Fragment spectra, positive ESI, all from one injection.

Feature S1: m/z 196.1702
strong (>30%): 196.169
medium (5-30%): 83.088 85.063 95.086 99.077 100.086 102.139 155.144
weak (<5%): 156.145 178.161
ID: The ion is C12H22NO+. A better scan would help confirm this. RT = 11.0 min

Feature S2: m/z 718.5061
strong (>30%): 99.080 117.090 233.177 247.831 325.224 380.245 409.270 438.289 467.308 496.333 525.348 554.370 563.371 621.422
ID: By mass alone: 99.080 C6H11O+. RT = 10.9 min

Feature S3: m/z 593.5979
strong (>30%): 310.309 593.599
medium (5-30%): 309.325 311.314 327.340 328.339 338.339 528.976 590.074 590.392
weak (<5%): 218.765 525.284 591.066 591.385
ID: Tentatively CCCCCCCCCCCCCCCCCC(=O)NCCNC(=O)CCCCCCCCCCCCCCCCC or a related isomer (C38H76N2O2, [M+H]+). A better scan would help confirm this. (p = 0.62). RT = 10.9 min.
Peak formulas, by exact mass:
  309.325: C20H41N2+
  310.309: C20H40NO+
  593.599: C38H77N2O2+ (precursor)
Chance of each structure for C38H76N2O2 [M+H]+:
  CCCCCCCCCCCCCCCCCC(=O)NCCNC(=O)CCCCCCCCCCCCCCCCC (0.62)
  CC(C)CCCCCCCCCCCCCCC(=O)NCCNC(=O)CCCCCCCCCCCCCCC(C)C (0.05)
  none of these (0.33)

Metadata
Sample origin: Homo sapiens
MS platform: maXis
Material: feces
Study: Danone fermentation study
Tags: fecal, fermentation, fermented foods
Repository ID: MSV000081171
